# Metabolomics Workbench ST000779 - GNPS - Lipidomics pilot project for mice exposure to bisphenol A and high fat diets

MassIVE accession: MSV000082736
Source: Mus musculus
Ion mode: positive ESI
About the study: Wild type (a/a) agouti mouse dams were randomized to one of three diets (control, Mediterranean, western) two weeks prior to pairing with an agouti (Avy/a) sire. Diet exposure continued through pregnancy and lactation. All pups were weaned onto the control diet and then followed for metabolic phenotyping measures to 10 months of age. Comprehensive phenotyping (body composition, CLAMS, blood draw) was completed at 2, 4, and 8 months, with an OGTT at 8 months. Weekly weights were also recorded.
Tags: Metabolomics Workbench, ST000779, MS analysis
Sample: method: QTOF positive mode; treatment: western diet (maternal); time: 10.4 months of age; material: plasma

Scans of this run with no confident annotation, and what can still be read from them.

{"spectrum": 1, "parent_mz": 235.0925, "rt_seconds": 21, "MZ": [56.0528, 60.0464, 74.0617, 86.0611, 88.0393, 102.0554, 114.0546, 132.0656, 143.0811, 160.0601, 171.0780, 189.0869, 199.0707, 217.0817, 235.0924], "i": [25, 2, 3, 4, 2, 40, 3, 22, 4, 36, 3, 31, 1, 30, 100], "assignment": ["", "", "", "C4H8NO+", "C3H6NO2+", "C4H8NO2+", "C5H8NO2+", "C5H10NO3+", "C6H11N2O2+ loss of C2H4O4", "C6H10NO4+ loss of C2H5NO2", "C7H11N2O3+ loss of CH2O2 + H2O", "C7H13N2O4+ loss of CH2O2", "", "C8H13N2O5+ loss of H2O", "C8H15N2O6+ (precursor)"]}
Assignment: Likely Ethylenediaminetriacetic acid, O=C(O)CNCCN(CC(=O)O)CC(=O)O (C8H14N2O6, [M+H]+). Class: Carboxylic acids and derivatives.
Chance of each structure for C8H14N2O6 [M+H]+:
  Ethylenediaminetriacetic acid, O=C(O)CNCCN(CC(=O)O)CC(=O)O: 0.71
  not listed: 0.29

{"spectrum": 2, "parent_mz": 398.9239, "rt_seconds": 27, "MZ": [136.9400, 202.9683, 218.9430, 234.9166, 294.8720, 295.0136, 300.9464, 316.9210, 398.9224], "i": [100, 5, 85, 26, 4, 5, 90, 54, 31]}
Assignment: Reads as inorganic or metal-containing ion.

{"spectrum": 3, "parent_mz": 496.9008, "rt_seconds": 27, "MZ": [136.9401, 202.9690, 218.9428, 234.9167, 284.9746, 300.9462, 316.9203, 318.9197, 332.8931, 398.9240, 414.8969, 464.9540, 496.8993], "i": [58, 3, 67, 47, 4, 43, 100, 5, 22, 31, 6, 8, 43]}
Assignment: Reads as inorganic or metal-containing ion.

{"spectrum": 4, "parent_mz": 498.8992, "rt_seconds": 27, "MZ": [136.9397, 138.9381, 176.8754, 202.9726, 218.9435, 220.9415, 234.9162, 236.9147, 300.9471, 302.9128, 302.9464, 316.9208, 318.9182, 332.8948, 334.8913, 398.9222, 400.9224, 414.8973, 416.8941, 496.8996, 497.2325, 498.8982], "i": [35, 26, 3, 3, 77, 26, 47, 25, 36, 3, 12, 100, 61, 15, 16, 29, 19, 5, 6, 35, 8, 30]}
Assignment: Reads as inorganic or metal-containing ion.

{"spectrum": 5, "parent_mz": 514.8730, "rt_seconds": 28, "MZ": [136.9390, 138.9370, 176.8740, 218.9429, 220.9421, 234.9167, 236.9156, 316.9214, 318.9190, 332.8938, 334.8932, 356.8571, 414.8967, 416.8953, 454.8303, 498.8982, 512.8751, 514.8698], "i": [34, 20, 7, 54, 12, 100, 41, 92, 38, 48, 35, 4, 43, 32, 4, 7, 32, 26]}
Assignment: Reads as inorganic or metal-containing ion.

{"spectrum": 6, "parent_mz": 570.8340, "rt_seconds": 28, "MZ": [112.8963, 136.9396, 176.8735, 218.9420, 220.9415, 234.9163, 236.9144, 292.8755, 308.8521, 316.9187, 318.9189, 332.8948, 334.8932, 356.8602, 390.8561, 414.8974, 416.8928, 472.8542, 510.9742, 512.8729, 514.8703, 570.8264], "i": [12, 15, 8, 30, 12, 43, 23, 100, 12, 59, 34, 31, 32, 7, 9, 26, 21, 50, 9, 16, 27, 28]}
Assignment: Reads as inorganic or metal-containing ion.

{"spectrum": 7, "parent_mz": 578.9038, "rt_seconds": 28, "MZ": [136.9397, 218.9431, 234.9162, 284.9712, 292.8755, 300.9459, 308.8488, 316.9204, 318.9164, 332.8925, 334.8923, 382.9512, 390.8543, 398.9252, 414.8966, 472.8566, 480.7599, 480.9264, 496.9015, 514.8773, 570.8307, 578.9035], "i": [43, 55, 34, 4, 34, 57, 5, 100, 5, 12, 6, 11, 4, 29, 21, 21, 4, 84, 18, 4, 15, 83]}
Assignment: Reads as inorganic or metal-containing ion.

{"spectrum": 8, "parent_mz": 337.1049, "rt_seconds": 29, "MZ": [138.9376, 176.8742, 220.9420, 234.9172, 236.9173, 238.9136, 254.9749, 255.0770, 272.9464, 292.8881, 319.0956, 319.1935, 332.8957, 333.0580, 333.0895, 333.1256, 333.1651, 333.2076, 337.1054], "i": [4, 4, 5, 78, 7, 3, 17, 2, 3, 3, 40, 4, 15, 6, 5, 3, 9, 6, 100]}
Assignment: Ion formula C18H18NaO5+; adduct and structure open. A better scan would help confirm this.

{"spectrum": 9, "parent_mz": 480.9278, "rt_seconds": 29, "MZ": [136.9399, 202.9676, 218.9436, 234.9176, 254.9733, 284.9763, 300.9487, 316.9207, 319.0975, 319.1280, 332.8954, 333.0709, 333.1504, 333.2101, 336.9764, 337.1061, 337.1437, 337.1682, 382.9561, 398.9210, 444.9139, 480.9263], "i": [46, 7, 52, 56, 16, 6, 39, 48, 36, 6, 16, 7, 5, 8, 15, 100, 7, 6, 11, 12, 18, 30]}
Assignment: Reads as inorganic or metal-containing ion.

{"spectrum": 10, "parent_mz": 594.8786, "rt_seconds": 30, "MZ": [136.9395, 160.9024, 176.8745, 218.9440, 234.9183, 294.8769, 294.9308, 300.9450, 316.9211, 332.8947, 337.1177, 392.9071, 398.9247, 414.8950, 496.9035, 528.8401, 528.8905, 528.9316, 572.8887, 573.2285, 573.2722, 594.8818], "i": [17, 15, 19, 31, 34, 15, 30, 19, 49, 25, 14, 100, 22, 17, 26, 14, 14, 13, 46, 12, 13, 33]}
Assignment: Reads as inorganic or metal-containing ion. A better scan would help confirm this.

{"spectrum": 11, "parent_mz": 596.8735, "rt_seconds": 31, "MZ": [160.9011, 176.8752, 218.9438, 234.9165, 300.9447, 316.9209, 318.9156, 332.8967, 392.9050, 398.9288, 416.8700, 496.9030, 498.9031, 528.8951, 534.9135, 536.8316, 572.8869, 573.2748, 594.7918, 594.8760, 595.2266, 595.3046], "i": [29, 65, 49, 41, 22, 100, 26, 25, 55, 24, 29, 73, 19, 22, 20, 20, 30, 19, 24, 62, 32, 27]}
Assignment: Reads as inorganic or metal-containing ion. A better scan would help confirm this.

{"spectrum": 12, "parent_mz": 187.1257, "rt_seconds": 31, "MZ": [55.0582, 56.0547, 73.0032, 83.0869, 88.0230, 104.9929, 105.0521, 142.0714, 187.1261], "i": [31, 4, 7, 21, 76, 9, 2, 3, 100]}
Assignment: Best ion formula, uncertain: C9H19N2S+. The call may need more than this one scan.

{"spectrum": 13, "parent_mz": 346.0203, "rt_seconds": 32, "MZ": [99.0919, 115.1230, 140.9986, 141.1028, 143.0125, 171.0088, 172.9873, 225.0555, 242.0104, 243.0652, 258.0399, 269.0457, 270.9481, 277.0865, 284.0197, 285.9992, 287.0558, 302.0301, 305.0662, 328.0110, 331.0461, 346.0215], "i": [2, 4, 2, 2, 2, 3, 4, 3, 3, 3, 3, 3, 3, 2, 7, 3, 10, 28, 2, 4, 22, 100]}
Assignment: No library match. No formula scored well. Mass differences fit H2O to 328.0110, CO2 to 302.0301, C2H4O2 to 285.9992. Small ions: 115.1230 C6H15N2+, 99.0919 C5H11N2+.

{"spectrum": 14, "parent_mz": 460.2697, "rt_seconds": 37, "MZ": [119.0863, 135.0808, 281.1384, 415.2127, 460.2704], "i": [15, 15, 18, 100, 56], "assignment": ["C9H11+", "C9H11O+", "C15H21O5+", "C24H31O6+ loss of C2H7N", "C26H38NO6+ (precursor)"]}
Assignment: Best ion formula, uncertain: C26H38NO6+.

{"spectrum": 15, "parent_mz": 163.0738, "rt_seconds": 60, "MZ": [50.0194, 51.0264, 53.0423, 77.0396, 105.0340, 147.0791, 163.0750], "i": [2, 6, 29, 9, 62, 2, 100], "assignment": ["", "", "", "C6H5+ loss of C4H6O2", "C7H5O+ loss of C3H6O", "", "C10H11O2+ (precursor)"]}
Assignment: Ion C10H11O2+, likely [M+H]+ of C10H10O2; structure open.
Chance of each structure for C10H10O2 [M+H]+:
  Benzoylacetone, CC(=O)CC(=O)c1ccccc1: 0.21
  cyclopropyl benzoate, O=C(OC1CC1)c1ccccc1: 0.13
  5-hex-2-ynylidenefuran-2-one, CCCC#CC=C1C=CC(=O)O1: 0.06
  Allyl benzoate, C=CCOC(=O)c1ccccc1: 0.06
  prop-1-en-2-yl benzoate, C=C(C)OC(=O)c1ccccc1: 0.06
  not listed: 0.48

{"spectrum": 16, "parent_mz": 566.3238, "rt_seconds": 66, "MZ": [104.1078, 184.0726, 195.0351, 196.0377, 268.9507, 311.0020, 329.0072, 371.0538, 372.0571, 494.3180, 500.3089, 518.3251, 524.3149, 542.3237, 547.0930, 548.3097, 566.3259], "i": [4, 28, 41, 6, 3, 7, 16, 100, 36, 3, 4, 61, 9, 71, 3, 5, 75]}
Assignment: Best ion formula, uncertain: C28H50NNaO7P+. A better scan would help confirm this.

{"spectrum": 17, "parent_mz": 490.2920, "rt_seconds": 68, "MZ": [104.1077, 285.2447, 398.2042, 398.3284, 431.2156, 455.1555, 455.1732, 455.2554, 455.3152, 490.2925], "i": [4, 4, 9, 100, 27, 4, 4, 96, 5, 55], "assignment": ["", "", "", "", "C19H37NaO7P+ loss of C3H9N", "", "", "", "", "C22H46NNaO7P+ (precursor)"]}
Assignment: Best ion formula, uncertain: C22H46NNaO7P+. Class: Glycerophospholipids. A better scan would help confirm this.

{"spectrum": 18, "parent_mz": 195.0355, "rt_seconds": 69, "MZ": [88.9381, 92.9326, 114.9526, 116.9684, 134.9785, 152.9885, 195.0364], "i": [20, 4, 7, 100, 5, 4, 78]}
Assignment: Reads as inorganic or metal-containing ion.

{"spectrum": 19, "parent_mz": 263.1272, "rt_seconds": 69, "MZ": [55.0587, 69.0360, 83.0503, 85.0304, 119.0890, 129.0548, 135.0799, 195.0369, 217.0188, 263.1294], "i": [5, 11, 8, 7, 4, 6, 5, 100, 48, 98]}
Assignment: Best ion formula, uncertain: C15H19O4+. A better scan would help confirm this. Some main peaks are unassigned, so the spectrum may be mixed.

{"spectrum": 20, "parent_mz": 520.3402, "rt_seconds": 72, "MZ": [184.0738, 502.3307, 520.3412], "i": [100, 14, 83], "assignment": ["C5H15NO4P+", "C26H49NO6P+ loss of H2O", "C26H51NO7P+ (precursor)"]}
Assignment: Ion C26H51NO7P+, likely [M+H]+ of C26H50NO7P; structure open. Class: Glycerophospholipids.

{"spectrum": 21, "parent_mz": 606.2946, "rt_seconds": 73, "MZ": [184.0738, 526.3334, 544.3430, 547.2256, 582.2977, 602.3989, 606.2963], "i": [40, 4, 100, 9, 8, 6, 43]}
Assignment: Best ion formula, uncertain: C30H50KNO7P+. Another ion of the same compound would help confirm this. Some main peaks are unassigned, so the spectrum may be mixed.

{"spectrum": 22, "parent_mz": 397.2024, "rt_seconds": 74, "MZ": [69.0355, 83.0502, 95.0489, 101.0241, 107.0862, 111.0436, 119.0855, 129.0564, 133.0647, 133.1005, 135.0802, 145.1000, 149.0961, 157.1002, 161.0956, 171.1168, 173.0953, 199.1111, 207.1012, 217.1209, 263.1272, 397.2011], "i": [2, 2, 3, 5, 9, 3, 20, 3, 19, 3, 36, 5, 7, 6, 4, 6, 3, 8, 35, 4, 39, 100], "assignment": ["", "C5H7O+", "C6H7O+", "C4H5O3+", "C8H11+", "C6H7O2+", "C9H11+", "", "C9H9O+", "C10H13+", "C9H11O+", "", "C10H13O+", "", "C11H13O+", "C13H15+", "", "C14H15O+", "C12H15O3+", "", "C15H19O4+", "C24H29O5+ (precursor)"]}
Assignment: Best ion formula, uncertain: C24H29O5+.
Chance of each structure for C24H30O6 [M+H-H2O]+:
  Dimethyldibenzylidene sorbitol, Cc1ccc(C2OC3COC(c4ccc(C)c(C)c4)OC3C(C(O)CO)O2)cc1C: 0.10
  Cc1cc(C)cc(C2OC3COC(c4cc(C)cc(C)c4)OC3C(C(O)CO)O2)c1: 0.03
  not listed: 0.87
